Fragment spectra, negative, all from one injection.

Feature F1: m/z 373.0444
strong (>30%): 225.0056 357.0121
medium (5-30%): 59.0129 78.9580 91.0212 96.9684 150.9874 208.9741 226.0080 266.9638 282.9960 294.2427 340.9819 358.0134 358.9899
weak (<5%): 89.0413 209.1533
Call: Low-mass fragments fit 59.0129 C2H3O2-. Tentative formulas, best first: C15H18ClN2O3S2- (67% of fragment height); C12H13N4O8S- (63% of fragment height). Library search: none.

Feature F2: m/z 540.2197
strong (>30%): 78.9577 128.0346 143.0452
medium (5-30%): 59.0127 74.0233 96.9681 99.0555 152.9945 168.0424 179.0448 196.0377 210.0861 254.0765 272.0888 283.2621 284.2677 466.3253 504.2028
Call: Low-mass fragments fit 143.0452 C5H7N2O3-, 128.0346 C5H6NO3-, 99.0555 C4H7N2O-, 59.0127 C2H3O2-. No formula scored well. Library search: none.

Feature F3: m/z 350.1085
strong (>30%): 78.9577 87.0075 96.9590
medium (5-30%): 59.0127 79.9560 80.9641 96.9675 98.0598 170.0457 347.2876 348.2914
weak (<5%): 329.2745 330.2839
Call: Low-mass fragments fit 87.0075 C3H3O3-, 59.0127 C2H3O2-. No formula scored well. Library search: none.

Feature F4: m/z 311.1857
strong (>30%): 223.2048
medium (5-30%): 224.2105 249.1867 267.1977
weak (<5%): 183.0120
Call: Tentative formulas, best first: C17H27O5- (48% of fragment height). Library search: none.

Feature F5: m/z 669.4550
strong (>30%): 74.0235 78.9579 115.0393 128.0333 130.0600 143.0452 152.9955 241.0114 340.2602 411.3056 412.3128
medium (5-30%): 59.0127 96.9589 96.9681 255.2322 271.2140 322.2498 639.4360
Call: Low-mass fragments fit 143.0452 C5H7N2O3-, 115.0393 C5H7O3-, 74.0235 C2H4NO2-, 59.0127 C2H3O2-. Often a marker: 74.0235 (glycinate); isomers are possible. No formula scored well. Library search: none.

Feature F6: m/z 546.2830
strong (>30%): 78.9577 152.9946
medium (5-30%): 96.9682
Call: A weak lead: LPS 20:3, C26H46NO9P, [M-H]-. Confidence 0.83.
Annotated peaks: 152.9946 C3H6O5P- | 96.9682 H2O4P- | 78.9577 O3P-

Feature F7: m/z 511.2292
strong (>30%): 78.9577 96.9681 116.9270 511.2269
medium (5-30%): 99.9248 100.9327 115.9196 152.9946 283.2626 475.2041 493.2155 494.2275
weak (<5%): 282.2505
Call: Tentative composition C22H40O11P-. Confidence 0.51.
Annotated peaks: 511.2269 C22H40O11P- precursor | 493.2155 C22H38O10P- (loss of H2O) | 283.2626 C18H35O2- | 152.9946 C3H6O5P- | 96.9681 H2O4P- | 78.9577 O3P-

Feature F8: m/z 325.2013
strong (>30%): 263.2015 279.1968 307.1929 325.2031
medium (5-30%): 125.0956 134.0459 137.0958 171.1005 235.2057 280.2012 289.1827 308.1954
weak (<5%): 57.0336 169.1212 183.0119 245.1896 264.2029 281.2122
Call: Low-mass fragments fit 57.0336 C3H5O-. No formula scored well. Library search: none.

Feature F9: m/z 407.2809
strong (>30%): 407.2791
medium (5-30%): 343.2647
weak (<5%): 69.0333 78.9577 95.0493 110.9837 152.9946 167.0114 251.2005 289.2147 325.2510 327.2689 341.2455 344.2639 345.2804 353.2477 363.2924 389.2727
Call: Composition C24H39O5-; not identified further.

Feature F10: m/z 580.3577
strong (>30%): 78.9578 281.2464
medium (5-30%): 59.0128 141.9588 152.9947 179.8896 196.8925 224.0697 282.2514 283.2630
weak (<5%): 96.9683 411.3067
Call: A weak lead: LPC 18:1, C26H52NO7P, [M+CH3COO]-. Confidence 0.62.
Annotated peaks: 411.3067 C24H43O5- | 283.2630 C18H35O2- | 281.2464 C18H33O2- | 224.0697 C14H10NO2- | 152.9947 C3H6O5P- | 96.9683 H2O4P- | 78.9578 O3P- | 59.0128 C2H3O2-

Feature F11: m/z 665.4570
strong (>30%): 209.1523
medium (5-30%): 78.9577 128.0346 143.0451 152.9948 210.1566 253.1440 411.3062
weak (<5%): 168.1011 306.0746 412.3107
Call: Low-mass fragments fit 143.0451 C5H7N2O3-, 128.0346 C5H6NO3-. No formula scored well. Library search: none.

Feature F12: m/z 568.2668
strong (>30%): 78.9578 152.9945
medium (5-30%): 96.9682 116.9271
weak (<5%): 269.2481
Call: A weak lead: LPS 22:6, C28H44NO9P, [M-H]-. Confidence 0.53.
Annotated peaks: 152.9945 C3H6O5P- | 96.9682 H2O4P- | 78.9578 O3P-

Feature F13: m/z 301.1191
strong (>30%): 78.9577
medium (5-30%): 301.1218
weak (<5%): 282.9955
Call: Likely formula C14H23O5P ([M-H]-, ion C14H22O5P-). Confidence 0.71.
Annotated peaks: 301.1218 C14H22O5P- precursor | 78.9577 O3P-

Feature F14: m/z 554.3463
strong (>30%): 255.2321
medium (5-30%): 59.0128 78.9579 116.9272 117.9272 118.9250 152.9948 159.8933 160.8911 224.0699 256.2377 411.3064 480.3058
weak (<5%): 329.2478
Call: A weak lead: LPC 16:0, C24H50NO7P, [M+CH3COO]-. Confidence 0.63.
Annotated peaks: 480.3058 C23H47NO7P- (loss of C3H6O2) | 255.2321 C16H31O2- | 224.0699 C14H10NO2- | 152.9948 C3H6O5P- | 78.9579 O3P- | 59.0128 C2H3O2-

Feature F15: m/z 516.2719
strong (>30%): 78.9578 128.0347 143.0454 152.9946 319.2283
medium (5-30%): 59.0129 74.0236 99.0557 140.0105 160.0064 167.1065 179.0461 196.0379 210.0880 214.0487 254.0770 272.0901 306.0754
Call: Tentative composition C25H43NO8P-. Class: Glycerophospholipids. Confidence 0.79.
Annotated peaks: 319.2283 C23H29N-• | 272.0901 C15H14NO4- | 254.0770 C8H17NO6P- | 214.0487 C12H8NO3- | 210.0880 C7H17NO4P- | 179.0461 C6H12O4P- | 167.1065 C10H15O2- | 152.9946 C3H6O5P- | 140.0105 C2H7NO4P- | 128.0347 C5H6NO3- | 78.9578 O3P- | 74.0236 C2H4NO2- | 59.0129 C2H3O2-

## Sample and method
Organism listed for the study: Rattus norvegicus
MS platform: Thermo Q Exactive HF-X Orbitrap
Method: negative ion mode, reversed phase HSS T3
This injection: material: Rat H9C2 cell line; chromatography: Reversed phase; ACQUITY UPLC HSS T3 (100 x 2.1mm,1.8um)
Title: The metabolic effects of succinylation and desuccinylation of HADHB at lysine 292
